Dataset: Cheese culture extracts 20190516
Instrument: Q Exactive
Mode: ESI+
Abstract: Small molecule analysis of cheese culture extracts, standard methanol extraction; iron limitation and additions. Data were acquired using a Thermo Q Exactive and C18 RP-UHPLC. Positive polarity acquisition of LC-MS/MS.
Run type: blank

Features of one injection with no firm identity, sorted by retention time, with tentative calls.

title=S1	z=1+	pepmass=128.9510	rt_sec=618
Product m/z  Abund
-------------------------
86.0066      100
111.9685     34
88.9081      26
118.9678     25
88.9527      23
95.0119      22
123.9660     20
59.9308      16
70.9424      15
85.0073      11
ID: No confident formula. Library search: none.

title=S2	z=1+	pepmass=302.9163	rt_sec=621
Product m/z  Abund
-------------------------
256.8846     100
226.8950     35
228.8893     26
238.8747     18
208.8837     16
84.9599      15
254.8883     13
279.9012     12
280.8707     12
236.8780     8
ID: Reads as inorganic or metal-containing ion.

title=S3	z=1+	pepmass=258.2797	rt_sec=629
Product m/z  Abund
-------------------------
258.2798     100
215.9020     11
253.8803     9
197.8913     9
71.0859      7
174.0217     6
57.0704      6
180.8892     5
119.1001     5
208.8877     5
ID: Tentative composition C16H36NO+.

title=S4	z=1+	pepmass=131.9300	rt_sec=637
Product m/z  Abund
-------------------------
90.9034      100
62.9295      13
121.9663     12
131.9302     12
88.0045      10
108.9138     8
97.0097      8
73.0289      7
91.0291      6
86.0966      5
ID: Reads as inorganic or metal-containing ion.

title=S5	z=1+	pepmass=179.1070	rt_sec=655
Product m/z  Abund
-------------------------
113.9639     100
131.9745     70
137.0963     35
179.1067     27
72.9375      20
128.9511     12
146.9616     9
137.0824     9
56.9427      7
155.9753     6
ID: Tentative composition C11H15O2+. Much of the strong signal is not assigned to this ion.

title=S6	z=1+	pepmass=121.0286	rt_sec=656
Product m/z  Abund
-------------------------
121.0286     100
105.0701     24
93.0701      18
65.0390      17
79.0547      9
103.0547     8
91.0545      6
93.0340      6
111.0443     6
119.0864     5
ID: Ion formula C7H5O2+; adduct and structure open.

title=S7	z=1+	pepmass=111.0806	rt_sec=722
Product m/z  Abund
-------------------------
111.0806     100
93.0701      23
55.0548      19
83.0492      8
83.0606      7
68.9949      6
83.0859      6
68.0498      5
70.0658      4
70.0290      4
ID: Precursor loses H2O to 93.0701, CO to 83.0859, C2H4 to 83.0492. By mass alone: 93.0701 C7H9+, 83.0859 C6H11+, 83.0606 C4H7N2+, 70.0658 C4H8N+, 68.0498 C4H6N+, 55.0548 C4H7+. Possible markers: 70.0658 (proline immonium). No confident formula. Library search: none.

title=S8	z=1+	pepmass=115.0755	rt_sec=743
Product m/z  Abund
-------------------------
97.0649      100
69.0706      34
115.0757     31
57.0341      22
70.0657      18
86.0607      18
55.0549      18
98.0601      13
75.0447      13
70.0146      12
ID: Precursor loses H2O to 97.0649, CH2O2 to 69.0706, C2H4O2 to 55.0549. By mass alone: 86.0607 C4H8NO+, 75.0447 C3H7O2+, 70.0657 C4H8N+, 69.0706 C5H9+, 57.0341 C3H5O+, 55.0549 C4H7+. Possible markers: 70.0657 (proline immonium). No confident formula. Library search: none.

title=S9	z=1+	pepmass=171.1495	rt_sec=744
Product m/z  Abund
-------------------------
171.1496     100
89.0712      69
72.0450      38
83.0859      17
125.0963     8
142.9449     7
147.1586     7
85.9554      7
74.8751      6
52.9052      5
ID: Ion C9H19N2O+, likely [M+H]+ of C9H18N2O; structure open.
Possible structures for C9H18N2O [M+H]+ (probability): 3-Cyclohexyl-1,1-dimethylurea, CN(C)C(=O)NC1CCCCC1, p=0.14; not listed, p=0.86
Assigned peaks: 171.1496: C9H19N2O+ precursor; 125.0963: C8H13O+; 89.0712: C3H9N2O+; 83.0859: C6H11+; 72.0450: C3H6NO+

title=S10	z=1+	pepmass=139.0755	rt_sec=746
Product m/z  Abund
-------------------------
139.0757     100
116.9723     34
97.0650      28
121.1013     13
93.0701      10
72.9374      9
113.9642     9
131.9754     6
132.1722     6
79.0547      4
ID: Ion formula C8H11O2+; adduct and structure open.

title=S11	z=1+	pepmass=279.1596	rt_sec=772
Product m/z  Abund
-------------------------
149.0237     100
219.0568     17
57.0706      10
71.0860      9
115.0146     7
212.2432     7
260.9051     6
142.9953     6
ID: Likely Dibutyl phthalate, CCCCOC(=O)c1ccccc1C(=O)OCCCC or a close isomer (C16H22O4, [M+H]+).
Possible structures for C16H22O4 [M+H]+ (probability): Dibutyl phthalate, CCCCOC(=O)c1ccccc1C(=O)OCCCC, p=0.80; Diisobutyl phthalate, CC(C)COC(=O)c1ccccc1C(=O)OCC(C)C, p=0.06; not listed, p=0.14
Assigned peaks: 149.0237: C8H5O3+; 71.0860: C5H11+; 57.0706: C4H9+

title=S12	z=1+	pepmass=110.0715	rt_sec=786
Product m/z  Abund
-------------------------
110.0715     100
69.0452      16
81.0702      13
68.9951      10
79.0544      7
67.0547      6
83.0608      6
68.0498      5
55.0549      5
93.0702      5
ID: Ion formula C5H8N3+; adduct and structure open.

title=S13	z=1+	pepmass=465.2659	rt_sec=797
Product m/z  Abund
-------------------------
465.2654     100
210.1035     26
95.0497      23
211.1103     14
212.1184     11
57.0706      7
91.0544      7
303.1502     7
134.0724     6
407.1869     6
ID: By mass alone: 95.0497 C6H7O+, 91.0544 C7H7+, 57.0706 C4H9+. Possible markers: 91.0544 (benzyl or tropylium). Ranked ion formulas (unconfirmed): C30H33N4O+ (94% of fragment height). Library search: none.

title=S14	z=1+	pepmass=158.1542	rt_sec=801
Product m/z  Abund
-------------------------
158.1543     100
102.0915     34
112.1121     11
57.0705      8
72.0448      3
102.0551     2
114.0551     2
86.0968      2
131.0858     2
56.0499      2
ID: Ion C9H20NO+, likely [M+H]+ of C9H19NO; structure open.
Assigned peaks: 158.1543: C9H20NO+ precursor; 112.1121: C7H14N+; 102.0915: C5H12NO+; 86.0968: C5H12N+; 72.0448: C3H6NO+; 57.0705: C4H9+; 56.0499: C3H6N+

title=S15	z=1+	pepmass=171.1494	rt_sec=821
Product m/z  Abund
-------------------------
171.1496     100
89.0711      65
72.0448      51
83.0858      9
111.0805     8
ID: Ion C9H19N2O+, likely [M+H]+ of C9H18N2O; structure open.
Possible structures for C9H18N2O [M+H]+ (probability): 3-Cyclohexyl-1,1-dimethylurea, CN(C)C(=O)NC1CCCCC1, p=0.14; not listed, p=0.86
Assigned peaks: 171.1496: C9H19N2O+ precursor; 111.0805: C7H11O+; 89.0711: C3H9N2O+; 83.0858: C6H11+; 72.0448: C3H6NO+
